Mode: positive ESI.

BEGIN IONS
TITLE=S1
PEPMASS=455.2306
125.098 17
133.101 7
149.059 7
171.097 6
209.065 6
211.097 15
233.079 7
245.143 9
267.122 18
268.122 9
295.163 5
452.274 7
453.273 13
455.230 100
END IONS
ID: Tentative composition C21H36NaO9+. RT 288 s.
Peaks: 455.230: precursor; 211.097: C11H15O4+; 209.065: C7H13O7+; 171.097: C7H16NaO3+; 133.101: C10H13+; 125.098: C8H13O+

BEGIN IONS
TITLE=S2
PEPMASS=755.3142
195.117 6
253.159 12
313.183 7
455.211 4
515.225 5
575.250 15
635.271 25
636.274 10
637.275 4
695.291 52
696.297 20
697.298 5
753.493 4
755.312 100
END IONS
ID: Precursor loses C2H4O2 to 695.291, C6H12O6 to 575.250. No confident formula. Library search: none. RT 329 s.

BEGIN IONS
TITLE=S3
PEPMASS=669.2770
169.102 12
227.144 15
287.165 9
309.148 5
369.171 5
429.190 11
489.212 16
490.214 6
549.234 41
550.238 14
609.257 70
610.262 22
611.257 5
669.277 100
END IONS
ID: Tentative composition C30H46NaO15+. Confidence 0.69. RT 316 s.
Peaks: 669.277: precursor; 489.212: C24H34NaO9+; 429.190: C22H30NaO7+; 369.171: C20H26NaO5+; 227.144: C16H19O+; 169.102: C13H13+

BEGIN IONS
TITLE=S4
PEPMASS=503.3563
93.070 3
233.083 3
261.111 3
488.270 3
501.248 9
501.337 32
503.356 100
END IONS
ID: Tentative formulas, best first: C25H52NaO8+ (score 0.23, explains 71%). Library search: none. RT 334 s.

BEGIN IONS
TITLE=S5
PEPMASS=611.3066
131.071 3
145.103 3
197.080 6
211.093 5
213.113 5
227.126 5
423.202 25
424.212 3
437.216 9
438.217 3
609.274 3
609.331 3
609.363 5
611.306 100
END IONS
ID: Tentative composition C29H48NaO12+. RT 336 s.
Peaks: 611.306: precursor; 213.113: C11H17O4+; 211.093: C9H16NaO4+; 145.103: C11H13+; 131.071: C6H11O3+

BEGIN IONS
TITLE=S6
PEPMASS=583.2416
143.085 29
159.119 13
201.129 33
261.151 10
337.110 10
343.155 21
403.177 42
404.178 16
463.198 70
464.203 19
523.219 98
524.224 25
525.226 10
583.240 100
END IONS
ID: Tentative composition C26H40NaO13+. This scan alone may not settle the call. Confidence 0.70. RT 305 s.
Peaks: 583.240: precursor; 403.177: C20H28NaO7+; 343.155: C18H24NaO5+; 261.151: C16H21O3+; 201.129: C14H17O+; 159.119: C12H15+

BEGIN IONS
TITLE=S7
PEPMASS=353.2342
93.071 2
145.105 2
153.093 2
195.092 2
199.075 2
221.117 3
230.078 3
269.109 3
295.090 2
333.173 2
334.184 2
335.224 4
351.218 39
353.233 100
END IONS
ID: Tentative composition C18H34NaO5+. This scan alone may not settle the call. RT 281 s.

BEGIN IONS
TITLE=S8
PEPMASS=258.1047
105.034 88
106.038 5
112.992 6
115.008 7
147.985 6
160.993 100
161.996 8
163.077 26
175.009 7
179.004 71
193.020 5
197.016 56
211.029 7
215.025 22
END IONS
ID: Reads as metal adduct ion. Confidence 0.55. RT 274 s.

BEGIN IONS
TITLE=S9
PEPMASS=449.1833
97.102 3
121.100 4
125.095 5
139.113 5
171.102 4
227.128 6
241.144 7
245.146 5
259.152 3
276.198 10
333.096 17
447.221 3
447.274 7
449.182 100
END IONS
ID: Tentative composition C21H30NaO9+. This scan alone may not settle the call. Confidence 0.71. RT 301 s.
Peaks: 449.182: precursor; 333.096: C15H18NaO7+; 171.102: C9H15O3+; 139.113: C9H15O+; 97.102: C7H13+

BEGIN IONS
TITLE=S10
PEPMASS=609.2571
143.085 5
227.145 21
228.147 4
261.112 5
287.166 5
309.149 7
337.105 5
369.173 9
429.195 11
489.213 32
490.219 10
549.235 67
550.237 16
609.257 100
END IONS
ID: C28H42NaO13+; most likely C28H42O13 as [M+Na]+. No structure assigned. This scan alone may not settle the call. Confidence 0.90. RT 316 s.
Peaks: 609.257: precursor; 429.195: C17H33O12+; 369.173: C15H29O10+; 227.145: C16H19O+

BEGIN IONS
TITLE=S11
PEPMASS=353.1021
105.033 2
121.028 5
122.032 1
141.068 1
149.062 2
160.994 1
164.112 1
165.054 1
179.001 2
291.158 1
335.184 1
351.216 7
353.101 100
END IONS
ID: Tentative composition C18H18NaO6+. This scan alone may not settle the call. RT 308 s.

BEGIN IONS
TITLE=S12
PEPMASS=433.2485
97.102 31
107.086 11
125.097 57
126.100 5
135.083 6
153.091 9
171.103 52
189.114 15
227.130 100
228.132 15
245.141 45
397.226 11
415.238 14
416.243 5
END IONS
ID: Tentative composition C21H37O9+. RT 291 s.
Peaks: 415.238: C21H35O8+; 397.226: C21H33O7+; 245.141: C12H21O5+; 227.130: C12H19O4+; 189.114: C9H17O4+; 171.103: C9H15O3+; 153.091: C9H13O2+; 135.083: C9H11O+; 125.097: C8H13O+; 107.086: C8H11+; 97.102: C7H13+

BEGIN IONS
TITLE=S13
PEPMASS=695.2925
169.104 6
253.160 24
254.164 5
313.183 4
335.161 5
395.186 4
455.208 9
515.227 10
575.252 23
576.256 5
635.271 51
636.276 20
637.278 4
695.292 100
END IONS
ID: Precursor loses C2H4O2 to 635.271, C6H12O6 to 515.227. No confident formula. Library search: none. RT 327 s.

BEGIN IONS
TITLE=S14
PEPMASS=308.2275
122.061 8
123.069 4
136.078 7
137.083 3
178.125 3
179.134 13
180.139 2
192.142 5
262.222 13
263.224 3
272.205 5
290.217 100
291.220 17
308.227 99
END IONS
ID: Precursor loses H2O to 290.217, CH2O2 to 262.222. No confident formula. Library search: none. RT 252 s.

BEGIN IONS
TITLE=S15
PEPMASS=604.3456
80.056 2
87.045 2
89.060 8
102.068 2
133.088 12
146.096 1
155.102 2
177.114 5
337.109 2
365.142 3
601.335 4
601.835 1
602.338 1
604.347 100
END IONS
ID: By mass alone: 89.060 C4H9O2+, 87.045 C4H7O2+. Often a marker: 89.060 (polyethylene glycol unit); isomers are possible. No confident formula. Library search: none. RT 244 s.

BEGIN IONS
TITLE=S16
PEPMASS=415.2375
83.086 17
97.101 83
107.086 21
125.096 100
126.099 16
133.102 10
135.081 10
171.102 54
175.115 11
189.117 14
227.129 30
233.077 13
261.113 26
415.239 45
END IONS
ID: Tentative composition C21H35O8+. This scan alone may not settle the call. Confidence 0.73. RT 291 s.
Peaks: 227.129: C12H19O4+; 171.102: C9H15O3+; 135.081: C9H11O+; 133.102: C10H13+; 125.096: C8H13O+; 107.086: C8H11+; 97.101: C7H13+; 83.086: C6H11+

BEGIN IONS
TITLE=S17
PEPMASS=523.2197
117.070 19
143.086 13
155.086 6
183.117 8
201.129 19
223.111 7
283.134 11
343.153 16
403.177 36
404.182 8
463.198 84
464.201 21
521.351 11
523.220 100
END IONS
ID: C24H36NaO11+; most likely C24H36O11 as [M+Na]+. No structure assigned. This scan alone may not settle the call. Confidence 0.86. RT 301 s.
Peaks: 523.220: precursor; 343.153: C18H24NaO5+; 201.129: C14H17O+; 183.117: C14H15+; 155.086: C12H11+; 143.086: C11H11+; 117.070: C9H9+

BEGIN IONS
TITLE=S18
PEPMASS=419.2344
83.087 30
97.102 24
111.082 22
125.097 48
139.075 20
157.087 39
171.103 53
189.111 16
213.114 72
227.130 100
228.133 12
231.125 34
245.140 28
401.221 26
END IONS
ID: Precursor loses H2O to 401.221. By mass alone: 111.082 C7H11O+, 97.102 C7H13+, 83.087 C6H11+. Tentative formulas, best first: C23H32FN2O4+ (score 0.12, explains 94%). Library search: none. RT 277 s.

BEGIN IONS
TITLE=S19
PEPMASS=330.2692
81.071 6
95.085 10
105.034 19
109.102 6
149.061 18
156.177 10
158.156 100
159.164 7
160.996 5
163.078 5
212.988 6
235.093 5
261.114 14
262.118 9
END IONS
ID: By mass alone: 156.177 C10H22N+, 109.102 C8H13+, 81.071 C6H9+. No confident formula. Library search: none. RT 268 s.

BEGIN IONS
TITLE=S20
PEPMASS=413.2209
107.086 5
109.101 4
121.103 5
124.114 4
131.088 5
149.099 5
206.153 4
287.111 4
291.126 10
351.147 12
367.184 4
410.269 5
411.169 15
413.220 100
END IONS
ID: By mass alone: 124.114 C8H14N+, 121.103 C9H13+. No confident formula. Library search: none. RT 266 s.

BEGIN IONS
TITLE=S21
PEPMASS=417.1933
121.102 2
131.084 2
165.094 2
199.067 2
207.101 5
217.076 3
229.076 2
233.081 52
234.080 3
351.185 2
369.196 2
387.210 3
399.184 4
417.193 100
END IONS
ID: C21H30NaO7+; most likely C21H30O7 as [M+Na]+. No structure assigned. This scan alone may not settle the call. Confidence 0.82. RT 298 s.

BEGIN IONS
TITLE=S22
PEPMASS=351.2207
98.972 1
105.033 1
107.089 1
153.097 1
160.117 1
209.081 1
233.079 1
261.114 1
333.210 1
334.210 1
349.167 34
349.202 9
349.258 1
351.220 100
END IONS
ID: Tentative composition C20H31O5+. This scan alone may not settle the call. RT 254 s.

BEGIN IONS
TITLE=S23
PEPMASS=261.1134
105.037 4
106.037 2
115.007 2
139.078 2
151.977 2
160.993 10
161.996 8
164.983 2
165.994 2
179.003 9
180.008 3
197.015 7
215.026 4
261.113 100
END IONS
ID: Tentative composition C13H18NaO4+. Another ion of the same compound would help confirm this. RT 278 s.

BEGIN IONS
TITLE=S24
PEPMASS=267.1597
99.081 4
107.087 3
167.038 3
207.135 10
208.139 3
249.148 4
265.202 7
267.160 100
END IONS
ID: Composition C15H23O4+; not identified further. This scan alone may not settle the call. RT 281 s.

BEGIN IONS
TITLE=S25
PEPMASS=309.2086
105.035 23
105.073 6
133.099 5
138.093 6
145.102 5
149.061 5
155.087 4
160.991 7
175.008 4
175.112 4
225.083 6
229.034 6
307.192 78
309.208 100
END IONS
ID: Tentative formulas, best first: C18H29O4+ (score 0.32, explains 58%). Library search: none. RT 272 s.

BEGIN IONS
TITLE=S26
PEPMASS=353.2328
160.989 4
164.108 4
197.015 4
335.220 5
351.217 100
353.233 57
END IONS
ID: Tentative composition C20H33O5+. RT 303 s.

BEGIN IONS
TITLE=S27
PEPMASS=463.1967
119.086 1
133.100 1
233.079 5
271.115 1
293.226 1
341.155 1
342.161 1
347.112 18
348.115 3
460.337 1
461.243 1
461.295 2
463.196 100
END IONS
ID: C22H32NaO9+; most likely C22H32O9 as [M+Na]+. No structure assigned. Confidence 0.87. RT 319 s.
Peaks: 463.196: precursor; 347.112: C16H20NaO7+; 341.155: C15H26NaO7+; 271.115: C11H20NaO6+

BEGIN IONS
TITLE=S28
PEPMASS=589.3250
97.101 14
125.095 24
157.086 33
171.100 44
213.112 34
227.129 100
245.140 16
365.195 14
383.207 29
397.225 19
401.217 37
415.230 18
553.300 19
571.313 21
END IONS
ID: Tentative composition C29H49O12+. RT 336 s.
Peaks: 571.313: C29H47O11+; 553.300: C29H45O10+; 415.230: C21H35O8+; 401.217: C20H33O8+; 397.225: C21H33O7+; 383.207: C20H31O7+; 365.195: C20H29O6+; 245.140: C12H21O5+; 227.129: C12H19O4+; 213.112: C11H17O4+; 171.100: C9H15O3+; 157.086: C8H13O3+; 125.095: C8H13O+; 97.101: C7H13+

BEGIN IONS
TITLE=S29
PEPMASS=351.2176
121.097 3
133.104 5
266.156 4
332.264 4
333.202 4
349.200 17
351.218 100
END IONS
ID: Tentative composition C18H32NaO5+. This scan alone may not settle the call. RT 296 s.

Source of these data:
Organism or sample type: Homo sapiens
Instrument: maXis
This injection: clinical group: pregnant; treatment: after probiotic supplement; method: C18 RP-UHPLC, positive, Bruker maXis Impact; material: rectal swab
Title: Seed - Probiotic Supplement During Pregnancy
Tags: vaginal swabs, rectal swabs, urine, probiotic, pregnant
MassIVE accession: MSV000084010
